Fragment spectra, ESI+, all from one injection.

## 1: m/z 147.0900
51.023 = 100.0 C4H3+
52.018 = 46.3 C3H2N+
52.029 = 40.5
53.040 = 16.4 C4H5+
63.021 = 33.1 C5H3+
66.031 = 14.4
66.046 = 13.4
67.039 = 13.7
77.037 = 52.8 C6H5+
78.032 = 24.9
79.041 = 16.5
104.047 = 13.8
107.058 = 13.7
131.057 = 16.7
Result: [M+H]+ of C9H10N2; best candidate, uncertain: Dimethylbenzimidazole, Cc1cc2nc[nH]c2cc1C. Confidence 0.50. Retention time: 47 s.
Structure candidates for C9H10N2 [M+H]+, most likely first: 0.50 Dimethylbenzimidazole, Cc1cc2nc[nH]c2cc1C | 0.06 1,3-Dimethylpyrrolo[1,2-a]pyrazine, Cc1cn2cccc2c(C)n1 | 0.05 3,4-Dimethylpyrrolo[1,2-a]pyrazine, Cc1ncc2cccn2c1C | 0.39 not listed

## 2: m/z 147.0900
50.014 = 40.3
51.021 = 100.0
52.030 = 21.8
54.033 = 43.3 C3H4N+
63.023 = 44.1 C5H3+
65.018 = 20.0
65.037 = 17.2 C5H5+
66.033 = 28.4 C4H4N+
67.040 = 25.3
75.019 = 21.4
77.037 = 18.0 C6H5+
78.032 = 24.3
78.042 = 16.2
90.043 = 18.5
Result: C9H11N2+; most likely C9H10N2 as [M+H]+. No structure assigned. Confidence 0.77. Retention time: 48 s.

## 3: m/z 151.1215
51.022 = 26.5 C4H3+
52.017 = 11.7 C3H2N+
53.035 = 25.9
54.034 = 100.0 C3H4N+
56.051 = 29.6
56.964 = 23.6
63.022 = 20.2 C5H3+
63.942 = 14.3
66.044 = 27.8
69.058 = 13.5
80.047 = 22.1
95.058 = 39.3 C5H7N2+
107.065 = 17.0
109.080 = 21.9
Result: Tentative composition C9H15N2+. Confidence 0.76. Retention time: 49 s.
Structure candidates for C9H14N2 [M+H]+, most likely first: 0.28 2-isobutyl-3-methylpyrazine, Cc1nccnc1CC(C)C | 0.72 not listed

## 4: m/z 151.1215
52.029 = 33.7
53.037 = 30.8 C4H5+
54.034 = 100.0 C3H4N+
55.039 = 41.9
56.050 = 41.4 C3H6N+
63.024 = 18.2 C5H3+
66.038 = 29.6
68.049 = 22.3 C4H6N+
69.056 = 30.1
84.077 = 23.3
93.042 = 19.5
Result: C9H15N2+; most likely C9H14N2 as [M+H]+. No structure assigned. A better scan would help confirm this. Confidence 0.77. Retention time: 49 s.

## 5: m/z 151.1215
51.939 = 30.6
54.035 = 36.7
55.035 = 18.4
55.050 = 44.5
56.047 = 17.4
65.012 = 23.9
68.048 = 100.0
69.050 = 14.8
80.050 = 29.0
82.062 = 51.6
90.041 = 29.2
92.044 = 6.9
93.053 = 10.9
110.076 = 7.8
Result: Composition C9H15N2+; not identified further. A better scan would help confirm this. Much of the strong signal is not assigned to this ion. Retention time: 50 s.

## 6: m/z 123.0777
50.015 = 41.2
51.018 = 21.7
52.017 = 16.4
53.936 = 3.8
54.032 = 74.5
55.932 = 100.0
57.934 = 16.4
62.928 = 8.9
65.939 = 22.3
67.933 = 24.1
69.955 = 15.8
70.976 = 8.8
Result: Low-mass fragments fit 54.032 C3H4N+, 52.017 C3H2N+. No formula scored well. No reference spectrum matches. Retention time: 50 s.

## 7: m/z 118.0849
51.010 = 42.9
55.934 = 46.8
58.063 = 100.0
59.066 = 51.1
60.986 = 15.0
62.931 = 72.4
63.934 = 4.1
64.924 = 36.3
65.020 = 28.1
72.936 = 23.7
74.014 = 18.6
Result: Composition C5H12NO2+; not identified further. A better scan would help confirm this. Much of the strong signal is not assigned to this ion. Retention time: 51 s.

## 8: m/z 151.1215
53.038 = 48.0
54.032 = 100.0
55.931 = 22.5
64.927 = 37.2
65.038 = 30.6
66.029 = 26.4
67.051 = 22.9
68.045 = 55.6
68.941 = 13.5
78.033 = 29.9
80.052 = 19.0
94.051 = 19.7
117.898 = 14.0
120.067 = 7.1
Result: Composition C9H15N2+; not identified further. A better scan would help confirm this. Much of the strong signal is not assigned to this ion. Retention time: 52 s.

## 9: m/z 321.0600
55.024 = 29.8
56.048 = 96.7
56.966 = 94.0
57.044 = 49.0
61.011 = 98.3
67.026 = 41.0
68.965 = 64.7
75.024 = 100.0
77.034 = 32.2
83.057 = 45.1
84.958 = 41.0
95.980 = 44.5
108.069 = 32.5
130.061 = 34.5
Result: Low-mass fragments fit 57.044 C2H5N2+, 56.048 C3H6N+. No formula scored well. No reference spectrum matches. Retention time: 52 s.

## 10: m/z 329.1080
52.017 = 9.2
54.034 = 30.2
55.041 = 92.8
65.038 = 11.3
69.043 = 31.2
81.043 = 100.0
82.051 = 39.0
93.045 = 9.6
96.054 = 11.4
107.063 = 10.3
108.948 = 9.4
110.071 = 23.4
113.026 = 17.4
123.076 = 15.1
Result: Low-mass fragments fit 69.043 C3H5N2+, 54.034 C3H4N+, 52.017 C3H2N+. No formula scored well. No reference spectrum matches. Retention time: 55 s.

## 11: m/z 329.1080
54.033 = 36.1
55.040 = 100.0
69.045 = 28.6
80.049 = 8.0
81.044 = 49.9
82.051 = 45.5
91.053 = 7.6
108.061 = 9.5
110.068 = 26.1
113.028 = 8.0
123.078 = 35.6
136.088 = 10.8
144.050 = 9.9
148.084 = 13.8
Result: Low-mass fragments fit 69.045 C3H5N2+, 54.033 C3H4N+. No formula scored well. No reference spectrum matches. Retention time: 55 s.

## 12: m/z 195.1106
53.038 = 10.2 C4H5+
55.016 = 9.6
55.034 = 3.7
55.933 = 5.8
62.930 = 3.2
66.032 = 5.2
68.050 = 7.2 C4H6N+
68.880 = 2.9
69.041 = 9.7
70.065 = 100.0 C4H8N+
71.070 = 6.7
80.047 = 11.8
114.030 = 9.5
121.073 = 3.0
Result: Tentatively O=C1C2CCCN2C(=O)C2CCCN12 or a related isomer (C10H14N2O2, [M+H]+). A better scan would help confirm this. Confidence 0.57. Retention time: 56 s.
Structure candidates for C10H14N2O2 [M+H]+, most likely first: 0.57 O=C1C2CCCN2C(=O)C2CCCN12 | 0.04 C=CCC1NC(=O)C2CCCN2C1=O | 0.39 not listed

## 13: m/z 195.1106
51.022 = 22.3 C4H3+
55.040 = 11.2
62.925 = 7.8
64.030 = 17.4
64.925 = 13.5
65.036 = 16.1
68.046 = 14.3
70.064 = 100.0 C4H8N+
72.935 = 10.0
80.047 = 17.7
81.040 = 10.3
93.057 = 11.2
98.057 = 15.1
109.067 = 16.6
Result: Tentatively O=C1C2CCCN2C(=O)C2CCCN12 or a related isomer (C10H14N2O2, [M+H]+). A better scan would help confirm this. Confidence 0.57. Retention time: 56 s.
Structure candidates for C10H14N2O2 [M+H]+, most likely first: 0.57 O=C1C2CCCN2C(=O)C2CCCN12 | 0.04 C=CCC1NC(=O)C2CCCN2C1=O | 0.39 not listed

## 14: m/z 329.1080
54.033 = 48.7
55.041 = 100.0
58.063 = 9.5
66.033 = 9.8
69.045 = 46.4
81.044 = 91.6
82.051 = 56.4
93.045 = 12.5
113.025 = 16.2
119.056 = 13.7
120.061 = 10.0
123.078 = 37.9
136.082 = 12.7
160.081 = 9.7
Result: Low-mass fragments fit 69.045 C3H5N2+, 54.033 C3H4N+. No formula scored well. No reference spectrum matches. Retention time: 57 s.

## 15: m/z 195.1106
53.037 = 15.9 C4H5+
54.033 = 13.4 C3H4N+
55.052 = 4.6
58.992 = 7.6
62.928 = 11.8
67.041 = 11.8
68.050 = 9.8 C4H6N+
70.065 = 100.0 C4H8N+
77.035 = 23.6
79.049 = 16.1
80.046 = 6.1
115.051 = 25.5 C4H7N2O2+
128.912 = 2.2
140.057 = 15.3
Result: Tentatively O=C1C2CCCN2C(=O)C2CCCN12 or a related isomer (C10H14N2O2, [M+H]+). A better scan would help confirm this. Confidence 0.56. Retention time: 57 s.
Structure candidates for C10H14N2O2 [M+H]+, most likely first: 0.56 O=C1C2CCCN2C(=O)C2CCCN12 | 0.04 C=CCC1NC(=O)C2CCCN2C1=O | 0.40 not listed

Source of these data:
Organism: Antarctic bacteria
Acquired on: Agilent QTOF
Preparation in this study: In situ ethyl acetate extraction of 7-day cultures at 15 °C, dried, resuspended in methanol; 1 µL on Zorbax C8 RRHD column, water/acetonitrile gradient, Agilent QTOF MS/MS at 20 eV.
Medium: YES
Study: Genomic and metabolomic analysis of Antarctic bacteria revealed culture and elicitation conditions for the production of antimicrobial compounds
